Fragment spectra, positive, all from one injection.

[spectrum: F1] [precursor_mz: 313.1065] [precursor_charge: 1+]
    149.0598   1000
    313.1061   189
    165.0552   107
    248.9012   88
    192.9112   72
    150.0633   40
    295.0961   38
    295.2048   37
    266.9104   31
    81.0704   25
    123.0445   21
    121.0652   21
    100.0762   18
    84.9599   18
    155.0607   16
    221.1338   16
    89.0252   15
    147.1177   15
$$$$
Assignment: Ion C18H17O5+, likely [M+H]+ of C18H16O5; structure open. Confidence 0.71. Elutes at 3.0 min.
Assigned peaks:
- 313.1061: precursor
- 165.0552: C9H9O3+
- 149.0598: C9H9O2+

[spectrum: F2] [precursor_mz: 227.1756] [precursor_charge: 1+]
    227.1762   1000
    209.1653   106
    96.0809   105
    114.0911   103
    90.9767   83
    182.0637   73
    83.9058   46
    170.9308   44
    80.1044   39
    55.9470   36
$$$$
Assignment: Tentative composition C12H23N2O2+. Elutes at 0.9 min.

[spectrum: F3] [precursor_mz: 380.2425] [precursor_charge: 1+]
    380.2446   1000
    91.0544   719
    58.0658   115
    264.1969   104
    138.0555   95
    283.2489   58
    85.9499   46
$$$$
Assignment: Tentative composition C21H34NO5+. Confidence 0.79. Elutes at 2.5 min.
Assigned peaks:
- 380.2446: precursor
- 264.1969: C16H26NO2+
- 138.0555: C7H8NO2+
- 91.0544: C7H7+
- 58.0658: C3H8N+

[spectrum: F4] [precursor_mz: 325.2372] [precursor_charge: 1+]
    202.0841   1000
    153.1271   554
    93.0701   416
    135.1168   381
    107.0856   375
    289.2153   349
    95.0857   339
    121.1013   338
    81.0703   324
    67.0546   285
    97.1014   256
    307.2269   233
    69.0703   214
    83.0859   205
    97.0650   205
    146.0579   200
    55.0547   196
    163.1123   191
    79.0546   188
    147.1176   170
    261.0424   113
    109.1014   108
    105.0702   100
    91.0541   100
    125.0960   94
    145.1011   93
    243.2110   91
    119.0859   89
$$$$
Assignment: Ion formula C19H33O4+; adduct and structure open. Confidence 0.99. Elutes at 3.2 min.
Assigned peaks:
- 307.2269: C19H31O3+ loss of H2O
- 289.2153: C19H29O2+ loss of 2 H2O
- 243.2110: C18H27+ loss of CH6O4
- 163.1123: C11H15O+
- 153.1271: C10H17O+
- 147.1176: C11H15+
- 145.1011: C11H13+
- 135.1168: C10H15+
- 125.0960: C8H13O+
- 121.1013: C9H13+
- 119.0859: C9H11+
- 109.1014: C8H13+
- 107.0856: C8H11+
- 105.0702: C8H9+
- 97.1014: C7H13+
- 97.0650: C6H9O+
- 95.0857: C7H11+
- 93.0701: C7H9+
- 91.0541: C7H7+
- 83.0859: C6H11+
- 81.0703: C6H9+
- 79.0546: C6H7+
- 69.0703: C5H9+
- 67.0546: C5H7+
- 55.0547: C4H7+

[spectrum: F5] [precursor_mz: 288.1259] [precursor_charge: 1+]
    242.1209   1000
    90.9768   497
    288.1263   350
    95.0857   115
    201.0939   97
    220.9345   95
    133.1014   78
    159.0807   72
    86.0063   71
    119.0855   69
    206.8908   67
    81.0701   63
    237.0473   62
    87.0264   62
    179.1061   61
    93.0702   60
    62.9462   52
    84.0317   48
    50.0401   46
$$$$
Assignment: Tentative composition C13H22NO4S+. Confidence 0.72. Elutes at 3.1 min.
Assigned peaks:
- 288.1263: precursor
- 242.1209: C12H20NO2S+ loss of CH2O2
- 201.0939: C10H17O2S+ loss of C3H5NO2
- 179.1061: C11H15O2+
- 159.0807: C11H11O+
- 133.1014: C10H13+
- 119.0855: C9H11+
- 95.0857: C7H11+
- 93.0702: C7H9+
- 87.0264: C4H7S+
- 86.0063: C3H4NS+
- 81.0701: C6H9+

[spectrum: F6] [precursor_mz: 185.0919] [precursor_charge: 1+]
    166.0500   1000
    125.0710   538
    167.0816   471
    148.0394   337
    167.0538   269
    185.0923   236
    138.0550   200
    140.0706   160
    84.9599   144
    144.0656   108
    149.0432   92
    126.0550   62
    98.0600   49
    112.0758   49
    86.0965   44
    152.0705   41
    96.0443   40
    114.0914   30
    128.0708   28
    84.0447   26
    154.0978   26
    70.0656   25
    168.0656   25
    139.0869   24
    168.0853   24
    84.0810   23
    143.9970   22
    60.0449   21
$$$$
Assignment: Ion formula C8H13N2O3+; adduct and structure open. Elutes at 0.4 min.

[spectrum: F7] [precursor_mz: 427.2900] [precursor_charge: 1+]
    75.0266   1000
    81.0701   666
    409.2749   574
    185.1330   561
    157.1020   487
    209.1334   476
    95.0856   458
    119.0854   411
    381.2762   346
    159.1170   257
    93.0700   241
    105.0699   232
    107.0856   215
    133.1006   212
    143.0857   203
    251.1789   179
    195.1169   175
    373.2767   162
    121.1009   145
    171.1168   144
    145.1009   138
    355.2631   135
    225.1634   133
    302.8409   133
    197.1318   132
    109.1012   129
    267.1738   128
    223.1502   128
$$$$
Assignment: Fragments with one fitting formula: 171.1168 C13H15+, 159.1170 C12H15+, 145.1009 C11H13+, 143.0857 C11H11+, 133.1006 C10H13+, 121.1009 C9H13+, 119.0854 C9H11+, 109.1012 C8H13+, 107.0856 C8H11+, 105.0699 C8H9+, 95.0856 C7H11+, 93.0700 C7H9+, 81.0701 C6H9+. Elutes at 4.2 min.

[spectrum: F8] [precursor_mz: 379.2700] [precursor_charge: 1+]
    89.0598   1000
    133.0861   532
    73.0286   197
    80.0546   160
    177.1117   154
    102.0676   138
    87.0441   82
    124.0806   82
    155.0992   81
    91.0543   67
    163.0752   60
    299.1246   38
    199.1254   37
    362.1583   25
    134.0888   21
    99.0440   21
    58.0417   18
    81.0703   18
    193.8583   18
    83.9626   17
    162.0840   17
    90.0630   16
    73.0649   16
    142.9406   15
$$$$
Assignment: Candidate ion formulas, none certain: C19H39O7+ 0.15. Fragments with one fitting formula: 133.0861 C6H13O3+, 91.0543 C7H7+, 89.0598 C4H9O2+, 87.0441 C4H7O2+, 73.0286 C3H5O2+. Commonly read as 133.0861 (polyethylene glycol unit), 89.0598 (polyethylene glycol unit), though other structures fit. Elutes at 3.2 min.

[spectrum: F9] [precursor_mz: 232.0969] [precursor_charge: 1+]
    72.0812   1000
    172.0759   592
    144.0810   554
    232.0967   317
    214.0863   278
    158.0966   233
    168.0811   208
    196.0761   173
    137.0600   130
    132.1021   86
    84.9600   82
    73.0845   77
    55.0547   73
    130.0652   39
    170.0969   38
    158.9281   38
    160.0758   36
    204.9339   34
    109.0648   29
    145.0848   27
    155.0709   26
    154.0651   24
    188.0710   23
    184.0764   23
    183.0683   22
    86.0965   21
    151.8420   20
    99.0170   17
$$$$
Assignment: Ion formula C13H14NO3+; adduct and structure open. Confidence 0.98. Elutes at 1.1 min.
Assigned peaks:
- 232.0967: precursor
- 214.0863: C13H12NO2+ loss of H2O
- 196.0761: C13H10NO+ loss of 2 H2O
- 172.0759: C11H10NO+ loss of C2H4O2
- 168.0811: C12H10N+ loss of CH2O2 + H2O
- 158.0966: C11H12N+ loss of C2H2O3
- 144.0810: C10H10N+ loss of C3H4O3
- 137.0600: C8H9O2+ loss of C5H5NO
- 55.0547: C4H7+

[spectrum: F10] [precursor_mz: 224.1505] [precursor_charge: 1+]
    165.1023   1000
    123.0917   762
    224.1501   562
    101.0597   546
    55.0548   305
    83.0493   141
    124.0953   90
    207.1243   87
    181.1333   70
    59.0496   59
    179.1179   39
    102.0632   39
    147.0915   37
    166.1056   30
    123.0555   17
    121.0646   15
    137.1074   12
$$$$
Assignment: Ion C10H18N5O+, likely [M+H]+ of C10H17N5O; structure open. Confidence 0.73. Elutes at 0.5 min.
Assigned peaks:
- 224.1501: precursor
- 207.1243: C10H15N4O+ loss of NH3
- 165.1023: C9H13N2O+ loss of CH5N3
- 123.0917: C7H11N2+
- 83.0493: C5H7O+
- 59.0496: C3H7O+
- 55.0548: C4H7+

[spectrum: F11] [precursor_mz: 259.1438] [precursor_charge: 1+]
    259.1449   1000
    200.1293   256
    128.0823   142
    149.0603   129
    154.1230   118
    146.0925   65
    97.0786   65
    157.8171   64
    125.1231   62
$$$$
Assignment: Tentative composition C15H19N2O2+. This scan alone may not settle the call. Elutes at 1.7 min.

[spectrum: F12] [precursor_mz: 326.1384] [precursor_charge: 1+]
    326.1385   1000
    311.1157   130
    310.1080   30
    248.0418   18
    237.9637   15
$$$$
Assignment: Ion C19H20NO4+, likely [M+H]+ of C19H19NO4; structure open. Confidence 0.89. Elutes at 2.7 min.
Assigned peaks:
- 326.1385: precursor
- 311.1157: C18H17NO4+•
- 310.1080: C18H16NO4+ loss of CH4
Candidates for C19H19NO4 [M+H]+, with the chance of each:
- 3-(3,4-dimethoxyphenyl)-6,7-dimethoxyisoquinoline, COc1ccc(-c2cc3cc(OC)c(OC)cc3cn2)cc1OC: 0.47
- 3-(2,4-dimethoxyphenyl)-6,7-dimethoxyisoquinoline, COc1ccc(-c2cc3cc(OC)c(OC)cc3cn2)c(OC)c1: 0.04
- something else: 0.49

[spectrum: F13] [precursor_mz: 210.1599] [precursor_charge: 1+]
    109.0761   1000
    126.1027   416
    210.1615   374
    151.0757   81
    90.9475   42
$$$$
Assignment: Ion C11H20N3O+, likely [M+H]+ of C11H19N3O; structure open. Confidence 0.89. Elutes at 0.7 min.
Assigned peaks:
- 210.1615: precursor
- 126.1027: C6H12N3+ loss of C5H8O
- 109.0761: C6H9N2+

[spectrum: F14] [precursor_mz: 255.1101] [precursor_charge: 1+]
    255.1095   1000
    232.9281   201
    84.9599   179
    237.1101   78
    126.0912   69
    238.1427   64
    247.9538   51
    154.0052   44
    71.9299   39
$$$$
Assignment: Ion formula C13H16N2NaO2+; adduct and structure open. This ion alone may not settle the call. Elutes at 2.8 min.

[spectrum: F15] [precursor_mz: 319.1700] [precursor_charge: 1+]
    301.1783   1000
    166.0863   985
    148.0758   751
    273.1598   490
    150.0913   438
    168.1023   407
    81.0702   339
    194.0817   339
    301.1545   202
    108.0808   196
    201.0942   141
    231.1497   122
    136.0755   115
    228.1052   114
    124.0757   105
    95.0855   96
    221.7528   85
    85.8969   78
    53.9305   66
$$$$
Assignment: Fragments with one fitting formula: 168.1023 C9H14NO2+, 124.0757 C7H10NO+, 108.0808 C7H10N+, 95.0855 C7H11+, 81.0702 C6H9+. Elutes at 3.6 min.

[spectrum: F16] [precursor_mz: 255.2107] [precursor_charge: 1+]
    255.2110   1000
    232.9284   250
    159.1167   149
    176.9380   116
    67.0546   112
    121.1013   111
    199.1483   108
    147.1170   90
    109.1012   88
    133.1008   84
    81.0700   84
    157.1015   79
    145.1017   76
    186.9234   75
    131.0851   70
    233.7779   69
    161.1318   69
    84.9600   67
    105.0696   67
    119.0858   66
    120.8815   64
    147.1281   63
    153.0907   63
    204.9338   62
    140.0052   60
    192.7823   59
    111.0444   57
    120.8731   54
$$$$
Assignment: Ion formula C19H27+; adduct and structure open. This scan alone may not settle the call. Confidence 0.90. Elutes at 3.5 min.
Assigned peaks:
- 255.2110: precursor
- 199.1483: C15H19+ loss of C4H8
- 161.1318: C12H17+ loss of C7H10
- 159.1167: C12H15+ loss of C7H12
- 157.1015: C12H13+ loss of C7H14
- 147.1170: C11H15+
- 145.1017: C11H13+
- 133.1008: C10H13+
- 131.0851: C10H11+
- 121.1013: C9H13+
- 119.0858: C9H11+
- 109.1012: C8H13+
- 105.0696: C8H9+
- 81.0700: C6H9+
- 67.0546: C5H7+

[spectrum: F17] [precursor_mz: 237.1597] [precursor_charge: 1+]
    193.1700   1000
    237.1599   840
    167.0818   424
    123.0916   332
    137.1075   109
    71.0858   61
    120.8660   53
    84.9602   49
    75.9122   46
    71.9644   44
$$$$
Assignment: Ion C13H21N2O2+, likely [M+H]+ of C13H20N2O2; structure open. Confidence 0.86. Elutes at 1.6 min.
Assigned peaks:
- 237.1599: precursor
- 193.1700: C12H21N2+ loss of CO2
- 167.0818: C8H11N2O2+ loss of C5H10
- 137.1075: C8H13N2+
- 123.0916: C7H11N2+
- 71.0858: C5H11+

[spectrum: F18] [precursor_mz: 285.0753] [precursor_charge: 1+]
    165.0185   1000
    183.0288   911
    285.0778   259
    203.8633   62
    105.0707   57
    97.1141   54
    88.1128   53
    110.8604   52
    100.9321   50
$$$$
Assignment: Ion C16H13O5+, likely [M+H]+ of C16H12O5; structure open. Confidence 0.71. Elutes at 2.9 min.
Assigned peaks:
- 285.0778: precursor
- 183.0288: C8H7O5+
- 165.0185: C8H5O4+
- 105.0707: C8H9+

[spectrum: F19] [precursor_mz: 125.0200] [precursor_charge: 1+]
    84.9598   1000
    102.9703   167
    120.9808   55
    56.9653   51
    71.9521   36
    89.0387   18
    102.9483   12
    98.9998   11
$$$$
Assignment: Reads as inorganic or metal-containing ion. Confidence 0.80. Elutes at 2.4 min.

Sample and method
Sample origin: Rattus norvegicus
Mass spectrometer: Q Exactive
Preparation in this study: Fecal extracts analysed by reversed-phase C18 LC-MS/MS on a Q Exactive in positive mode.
This injection: treatment: control diet; material: feces; setting: normal light-dark cycle
Data set: ONR Primary - Rat - fecal
